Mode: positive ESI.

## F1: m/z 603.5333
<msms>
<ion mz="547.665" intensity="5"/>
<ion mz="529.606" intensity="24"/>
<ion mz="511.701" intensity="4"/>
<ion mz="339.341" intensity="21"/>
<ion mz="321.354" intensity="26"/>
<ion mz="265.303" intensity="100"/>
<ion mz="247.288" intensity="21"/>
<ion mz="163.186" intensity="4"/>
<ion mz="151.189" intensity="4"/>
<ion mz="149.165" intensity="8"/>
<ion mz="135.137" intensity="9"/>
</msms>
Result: Best ion formula, uncertain: C39H71O4+. This scan alone may not settle the call. Much of the strong signal is not assigned to this ion. Elutes at 1406 s.

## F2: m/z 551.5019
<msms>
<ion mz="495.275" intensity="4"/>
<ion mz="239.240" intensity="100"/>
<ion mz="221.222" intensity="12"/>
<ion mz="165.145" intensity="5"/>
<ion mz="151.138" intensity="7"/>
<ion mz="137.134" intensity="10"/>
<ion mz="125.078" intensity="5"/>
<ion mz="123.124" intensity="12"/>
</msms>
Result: Best ion formula, uncertain: C35H67O4+. This scan alone may not settle the call. Much of the strong signal is not assigned to this ion. Elutes at 1399 s.

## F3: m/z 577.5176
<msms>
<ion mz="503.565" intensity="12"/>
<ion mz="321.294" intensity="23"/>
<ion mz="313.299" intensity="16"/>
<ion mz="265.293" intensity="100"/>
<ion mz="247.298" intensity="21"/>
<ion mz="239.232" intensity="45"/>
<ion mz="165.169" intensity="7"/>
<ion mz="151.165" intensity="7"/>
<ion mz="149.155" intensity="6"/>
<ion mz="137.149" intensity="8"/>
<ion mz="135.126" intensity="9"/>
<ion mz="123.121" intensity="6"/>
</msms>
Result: Ion formula C37H69O4+; adduct and structure open. This scan alone may not settle the call. Much of the strong signal is not assigned to this ion. Elutes at 1401 s.

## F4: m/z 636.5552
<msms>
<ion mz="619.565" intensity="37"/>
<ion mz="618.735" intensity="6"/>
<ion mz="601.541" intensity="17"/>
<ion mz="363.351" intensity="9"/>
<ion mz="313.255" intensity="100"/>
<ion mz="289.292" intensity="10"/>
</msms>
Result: Ion formula C39H74NO5+; adduct and structure open. This scan alone may not settle the call. Elutes at 1389 s.

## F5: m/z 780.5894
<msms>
<ion mz="762.692" intensity="12"/>
<ion mz="420.363" intensity="100" ann="C30H46N+"/>
<ion mz="361.278" intensity="22"/>
</msms>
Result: Ion formula C45H83NO7P+; adduct and structure open. Likely class: Glycerophospholipids. This scan alone may not settle the call. Elutes at 1393 s.

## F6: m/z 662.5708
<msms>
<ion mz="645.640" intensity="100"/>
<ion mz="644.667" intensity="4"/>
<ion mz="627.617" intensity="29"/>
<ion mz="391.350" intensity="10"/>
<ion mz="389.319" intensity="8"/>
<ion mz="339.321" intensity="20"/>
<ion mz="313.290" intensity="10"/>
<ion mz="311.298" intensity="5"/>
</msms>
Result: Likely inorganic or metal-containing ion. Elutes at 1389 s.

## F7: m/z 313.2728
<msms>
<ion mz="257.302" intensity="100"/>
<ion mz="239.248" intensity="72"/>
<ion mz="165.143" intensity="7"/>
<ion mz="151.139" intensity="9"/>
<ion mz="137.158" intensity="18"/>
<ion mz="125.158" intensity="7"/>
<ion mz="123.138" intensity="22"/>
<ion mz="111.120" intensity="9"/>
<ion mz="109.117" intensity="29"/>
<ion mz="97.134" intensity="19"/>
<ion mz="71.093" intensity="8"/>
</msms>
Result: Best ion formula, uncertain: C19H37O3+. This scan alone may not settle the call. Much of the strong signal is not assigned to this ion. Elutes at 1401 s.

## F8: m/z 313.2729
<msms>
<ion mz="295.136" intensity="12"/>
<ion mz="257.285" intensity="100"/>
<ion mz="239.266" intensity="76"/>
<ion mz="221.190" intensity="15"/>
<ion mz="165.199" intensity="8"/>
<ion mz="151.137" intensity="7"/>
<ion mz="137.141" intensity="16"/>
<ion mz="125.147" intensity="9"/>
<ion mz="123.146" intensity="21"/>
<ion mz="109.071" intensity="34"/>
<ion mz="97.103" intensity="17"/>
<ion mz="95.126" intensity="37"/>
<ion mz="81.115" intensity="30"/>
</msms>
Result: Ion formula C19H37O3+; adduct and structure open. This scan alone may not settle the call. Much of the strong signal is not assigned to this ion. Elutes at 1392 s.

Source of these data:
Organism or sample type: Homo sapiens
MS platform: LTQ Orbitrap Velos
Run details: treatment: Ebola virus infection; time: 72 h; material: hepatocarcinoma cell line cells; extract: chloroform/methanol lipid phase (MPLEx); method: lipidomics LC-MS/MS positive mode, LTQ Orbitrap Velos
Dataset: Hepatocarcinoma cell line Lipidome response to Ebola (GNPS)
Keywords: omics, lipidomics, Ebola
Accession: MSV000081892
